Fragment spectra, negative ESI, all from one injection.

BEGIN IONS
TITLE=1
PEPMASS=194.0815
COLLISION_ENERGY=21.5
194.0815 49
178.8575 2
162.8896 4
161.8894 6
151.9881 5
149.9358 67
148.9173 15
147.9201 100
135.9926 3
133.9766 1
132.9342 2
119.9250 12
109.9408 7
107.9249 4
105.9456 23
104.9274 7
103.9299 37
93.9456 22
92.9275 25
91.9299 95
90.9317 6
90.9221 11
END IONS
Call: Likely inorganic or metal-containing ion. The spectrum may be mixed. Observed at 21.1 min.

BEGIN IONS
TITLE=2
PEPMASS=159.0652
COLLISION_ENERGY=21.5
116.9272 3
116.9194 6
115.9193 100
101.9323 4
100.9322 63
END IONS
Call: Likely inorganic or metal-containing ion. The spectrum may be mixed. Observed at 21.1 min.

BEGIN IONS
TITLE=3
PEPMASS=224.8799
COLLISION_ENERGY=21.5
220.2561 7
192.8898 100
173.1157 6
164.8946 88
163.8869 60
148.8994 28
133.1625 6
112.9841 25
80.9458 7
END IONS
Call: Likely inorganic or metal-containing ion. Observed at 21.1 min.

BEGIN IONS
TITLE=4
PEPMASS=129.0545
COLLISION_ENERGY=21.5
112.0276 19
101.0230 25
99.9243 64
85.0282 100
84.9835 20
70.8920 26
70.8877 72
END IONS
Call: No confident formula. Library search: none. The spectrum may be mixed. Observed at 21.1 min.

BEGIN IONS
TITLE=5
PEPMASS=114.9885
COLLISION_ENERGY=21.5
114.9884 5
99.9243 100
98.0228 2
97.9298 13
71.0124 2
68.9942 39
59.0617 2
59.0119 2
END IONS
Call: Likely inorganic or metal-containing ion. A better scan would help confirm this. The spectrum may be mixed. Observed at 21.1 min.

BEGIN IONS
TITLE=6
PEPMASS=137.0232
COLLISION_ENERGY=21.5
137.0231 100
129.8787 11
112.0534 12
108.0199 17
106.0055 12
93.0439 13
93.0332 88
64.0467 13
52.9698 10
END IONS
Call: Likely inorganic or metal-containing ion. A better scan would help confirm this. Observed at 21.1 min.

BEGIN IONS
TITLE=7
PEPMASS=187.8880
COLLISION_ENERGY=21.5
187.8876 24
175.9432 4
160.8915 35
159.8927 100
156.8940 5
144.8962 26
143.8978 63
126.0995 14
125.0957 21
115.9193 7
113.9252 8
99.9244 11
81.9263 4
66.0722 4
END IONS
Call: Likely inorganic or metal-containing ion. The spectrum may be mixed. Observed at 21.1 min.

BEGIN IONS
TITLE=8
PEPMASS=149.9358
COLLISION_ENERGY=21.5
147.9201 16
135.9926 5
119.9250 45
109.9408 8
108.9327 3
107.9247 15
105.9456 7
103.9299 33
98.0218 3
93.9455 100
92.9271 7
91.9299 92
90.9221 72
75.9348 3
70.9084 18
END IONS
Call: Likely inorganic or metal-containing ion. Observed at 21.1 min.

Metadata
Species: Solanum lycopersicum
Instrument: Thermo Q Exactive Plus Orbitrap
Study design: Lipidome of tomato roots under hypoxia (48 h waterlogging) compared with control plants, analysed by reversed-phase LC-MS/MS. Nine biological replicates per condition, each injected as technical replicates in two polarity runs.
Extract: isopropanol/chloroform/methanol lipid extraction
Method: C30 reversed phase, negative mode
Material: roots
Strain: Moneymaker
Treatment: hypoxia (48 h waterlogging)
Project: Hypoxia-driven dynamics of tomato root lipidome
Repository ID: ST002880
